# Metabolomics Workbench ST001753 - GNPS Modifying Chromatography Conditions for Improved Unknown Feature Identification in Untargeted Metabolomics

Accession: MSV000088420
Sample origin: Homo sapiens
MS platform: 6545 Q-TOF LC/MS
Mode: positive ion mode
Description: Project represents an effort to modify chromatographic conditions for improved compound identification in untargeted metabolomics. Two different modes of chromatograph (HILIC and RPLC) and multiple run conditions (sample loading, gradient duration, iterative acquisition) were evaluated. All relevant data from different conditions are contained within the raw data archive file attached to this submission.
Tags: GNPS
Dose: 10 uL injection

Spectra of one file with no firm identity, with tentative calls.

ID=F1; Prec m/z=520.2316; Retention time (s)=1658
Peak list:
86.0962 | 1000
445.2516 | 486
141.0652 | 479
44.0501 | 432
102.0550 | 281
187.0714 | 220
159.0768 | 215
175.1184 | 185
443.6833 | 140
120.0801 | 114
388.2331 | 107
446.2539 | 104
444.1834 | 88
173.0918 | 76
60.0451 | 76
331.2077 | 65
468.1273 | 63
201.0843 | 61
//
Low-mass fragments fit 173.0918 C7H13N2O3+, 159.0768 C6H11N2O3+, 141.0652 C6H9N2O2+, 120.0801 C8H10N+, 102.0550 C4H8NO2+, 86.0962 C5H12N+. Commonly read as 86.0962 (leucine or isoleucine immonium), though other structures fit.

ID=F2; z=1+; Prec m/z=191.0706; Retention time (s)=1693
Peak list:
163.0752 | 1000 = C10H11O2+ (loss of CO)
148.0517 | 775 = C9H8O2+•
133.0291 | 488 = C8H5O2+ (loss of C3H6O)
91.0546 | 275 = C7H7+ (loss of C4H4O3)
132.0574 | 275 = C9H8O+•
103.0527 | 194
117.0692 | 193 = C9H9+ (loss of C2H2O3)
119.0481 | 185 = C8H7O+ (loss of C3H4O2)
191.0744 | 181
105.0704 | 151 = C8H9+ (loss of C3H2O3)
120.0554 | 146
160.0545 | 142
100.9901 | 133
133.0638 | 132 = C9H9O+ (loss of C2H2O2)
102.0450 | 123
45.0325 | 117 = C2H5O+ (loss of C9H6O2)
118.0395 | 108
134.0536 | 94
//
Ion formula probably C11H11O3+. The call may need more than this one scan. Estimated probability 0.70.
Possible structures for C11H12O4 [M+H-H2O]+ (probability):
3,4-Dimethoxycinnamic acid, COc1ccc(C=CC(=O)O)cc1OC: 47%
not listed: 53%

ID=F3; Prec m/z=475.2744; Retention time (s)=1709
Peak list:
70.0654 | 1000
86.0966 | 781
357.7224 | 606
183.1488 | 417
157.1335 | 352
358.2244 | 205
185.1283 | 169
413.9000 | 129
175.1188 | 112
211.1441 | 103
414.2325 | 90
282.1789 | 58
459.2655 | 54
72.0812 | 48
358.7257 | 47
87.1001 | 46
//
Low-mass fragments fit 157.1335 C8H17N2O+, 86.0966 C5H12N+, 70.0654 C4H8N+. Commonly read as 86.0966 (leucine or isoleucine immonium), 70.0654 (proline immonium), though other structures fit.
